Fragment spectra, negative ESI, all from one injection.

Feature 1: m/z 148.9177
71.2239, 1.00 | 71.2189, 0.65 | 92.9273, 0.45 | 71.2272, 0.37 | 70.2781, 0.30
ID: Likely inorganic or metal-containing ion. A better scan would help confirm this. Retention 429 s. Collision energy 21.5.

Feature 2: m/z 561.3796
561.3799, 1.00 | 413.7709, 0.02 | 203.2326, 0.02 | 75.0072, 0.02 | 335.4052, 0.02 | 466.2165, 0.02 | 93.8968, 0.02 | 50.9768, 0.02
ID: Best ion formula, uncertain: C33H53O7-. A better scan would help confirm this. Retention 428 s. Collision energy 21.5.

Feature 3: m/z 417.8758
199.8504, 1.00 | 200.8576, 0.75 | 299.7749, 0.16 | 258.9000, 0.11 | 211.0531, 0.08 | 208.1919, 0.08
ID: Likely inorganic or metal-containing ion. Retention 436 s. Collision energy 21.5.

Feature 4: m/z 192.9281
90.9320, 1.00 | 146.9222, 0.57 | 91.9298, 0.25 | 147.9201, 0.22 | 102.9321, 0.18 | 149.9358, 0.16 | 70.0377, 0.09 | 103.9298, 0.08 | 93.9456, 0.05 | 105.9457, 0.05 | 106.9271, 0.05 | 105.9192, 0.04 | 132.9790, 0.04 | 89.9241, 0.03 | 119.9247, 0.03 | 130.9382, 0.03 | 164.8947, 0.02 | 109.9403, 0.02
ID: Likely inorganic or metal-containing ion. Retention 437 s. Collision energy 21.5.

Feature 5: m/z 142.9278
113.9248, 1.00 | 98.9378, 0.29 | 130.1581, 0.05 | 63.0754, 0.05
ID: Likely inorganic or metal-containing ion. A better scan would help confirm this. Retention 435 s. Collision energy 21.5.

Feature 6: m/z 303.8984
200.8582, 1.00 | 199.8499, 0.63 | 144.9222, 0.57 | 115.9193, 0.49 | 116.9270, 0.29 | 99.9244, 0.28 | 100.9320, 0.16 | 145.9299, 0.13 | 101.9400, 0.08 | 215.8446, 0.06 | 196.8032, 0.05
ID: Likely inorganic or metal-containing ion. Retention 440 s. Collision energy 21.5.

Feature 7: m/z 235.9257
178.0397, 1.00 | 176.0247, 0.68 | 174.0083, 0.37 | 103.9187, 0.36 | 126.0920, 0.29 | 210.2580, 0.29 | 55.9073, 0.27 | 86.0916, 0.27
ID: Likely inorganic or metal-containing ion. A better scan would help confirm this. Retention 426 s. Collision energy 21.5.

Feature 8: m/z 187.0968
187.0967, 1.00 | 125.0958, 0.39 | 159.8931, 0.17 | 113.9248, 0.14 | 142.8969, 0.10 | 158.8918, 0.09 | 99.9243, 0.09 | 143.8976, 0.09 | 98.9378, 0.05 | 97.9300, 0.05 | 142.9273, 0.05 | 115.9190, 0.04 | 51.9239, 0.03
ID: Likely inorganic or metal-containing ion. A better scan would help confirm this. Retention 441 s. Collision energy 21.5.

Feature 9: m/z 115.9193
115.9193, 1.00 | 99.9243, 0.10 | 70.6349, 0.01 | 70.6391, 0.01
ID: Likely inorganic or metal-containing ion. A better scan would help confirm this. Retention 432 s. Collision energy 21.5.

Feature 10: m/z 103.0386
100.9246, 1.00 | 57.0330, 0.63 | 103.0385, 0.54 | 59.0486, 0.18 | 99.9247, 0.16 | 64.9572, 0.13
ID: Precursor loses CH2O2 to 57.0330. Formula: undetermined. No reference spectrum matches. The spectrum may be mixed. Retention 433 s. Collision energy 21.5.

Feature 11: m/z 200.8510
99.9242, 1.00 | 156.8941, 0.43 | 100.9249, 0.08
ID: Likely inorganic or metal-containing ion. A better scan would help confirm this. The spectrum may be mixed. Retention 426 s. Collision energy 21.5.

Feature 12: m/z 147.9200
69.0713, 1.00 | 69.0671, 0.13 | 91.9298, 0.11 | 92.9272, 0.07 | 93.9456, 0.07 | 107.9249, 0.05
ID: Likely inorganic or metal-containing ion. Retention 428 s. Collision energy 21.5.

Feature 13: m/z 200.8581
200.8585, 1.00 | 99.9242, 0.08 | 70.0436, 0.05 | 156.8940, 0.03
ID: Likely inorganic or metal-containing ion. A better scan would help confirm this. Retention 429 s. Collision energy 21.5.

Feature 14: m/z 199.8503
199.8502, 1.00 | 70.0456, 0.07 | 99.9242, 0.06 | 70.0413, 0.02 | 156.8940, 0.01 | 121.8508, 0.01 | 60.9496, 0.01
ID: Likely inorganic or metal-containing ion. A better scan would help confirm this. Retention 440 s. Collision energy 21.5.

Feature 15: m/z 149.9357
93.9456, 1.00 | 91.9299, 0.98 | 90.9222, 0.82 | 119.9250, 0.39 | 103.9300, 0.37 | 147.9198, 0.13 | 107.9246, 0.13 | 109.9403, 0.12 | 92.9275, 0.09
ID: Likely inorganic or metal-containing ion. Retention 428 s. Collision energy 21.5.

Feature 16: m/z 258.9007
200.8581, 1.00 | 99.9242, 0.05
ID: Likely inorganic or metal-containing ion. Retention 427 s. Collision energy 21.5.

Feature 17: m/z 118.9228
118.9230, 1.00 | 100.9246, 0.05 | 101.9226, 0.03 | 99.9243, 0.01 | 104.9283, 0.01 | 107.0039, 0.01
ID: Likely inorganic or metal-containing ion. Retention 440 s. Collision energy 21.5.

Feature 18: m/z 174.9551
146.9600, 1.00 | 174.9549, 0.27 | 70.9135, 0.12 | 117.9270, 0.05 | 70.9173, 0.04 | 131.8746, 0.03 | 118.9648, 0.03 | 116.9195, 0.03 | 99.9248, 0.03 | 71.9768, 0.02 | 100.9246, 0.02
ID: Likely inorganic or metal-containing ion. Retention 427 s. Collision energy 21.5.

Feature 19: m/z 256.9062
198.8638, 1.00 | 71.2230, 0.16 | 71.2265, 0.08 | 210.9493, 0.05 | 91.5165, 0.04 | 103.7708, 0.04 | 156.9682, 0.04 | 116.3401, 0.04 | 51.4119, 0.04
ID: Likely inorganic or metal-containing ion. A better scan would help confirm this. Retention 432 s. Collision energy 21.5.

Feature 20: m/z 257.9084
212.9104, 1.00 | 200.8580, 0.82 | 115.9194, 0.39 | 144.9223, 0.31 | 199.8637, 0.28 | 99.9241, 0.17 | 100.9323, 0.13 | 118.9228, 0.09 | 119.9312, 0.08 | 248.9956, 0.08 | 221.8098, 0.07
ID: Likely inorganic or metal-containing ion. Retention 441 s. Collision energy 21.5.

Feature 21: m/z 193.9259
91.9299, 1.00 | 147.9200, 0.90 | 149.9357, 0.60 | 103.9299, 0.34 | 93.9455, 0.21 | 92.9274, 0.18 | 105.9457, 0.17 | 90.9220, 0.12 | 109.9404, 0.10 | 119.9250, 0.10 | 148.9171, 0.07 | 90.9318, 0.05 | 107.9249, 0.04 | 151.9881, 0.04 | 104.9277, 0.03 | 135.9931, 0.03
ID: Likely inorganic or metal-containing ion. Retention 425 s. Collision energy 21.5.

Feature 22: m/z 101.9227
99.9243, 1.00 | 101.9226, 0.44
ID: Likely inorganic or metal-containing ion. A better scan would help confirm this. The spectrum may be mixed. Retention 437 s. Collision energy 21.5.

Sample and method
Sample origin: Solanum lycopersicum
Acquired on: Thermo Q Exactive Plus Orbitrap
Run details: extract: isopropanol/chloroform/methanol lipid extraction; strain: Moneymaker; material: roots; method: C30 reversed phase, negative mode; treatment: hypoxia (48 h waterlogging); chromatography: Reversed phase; Thermo Accucore C30 (150 x 2.1mm,2.6um)
Study: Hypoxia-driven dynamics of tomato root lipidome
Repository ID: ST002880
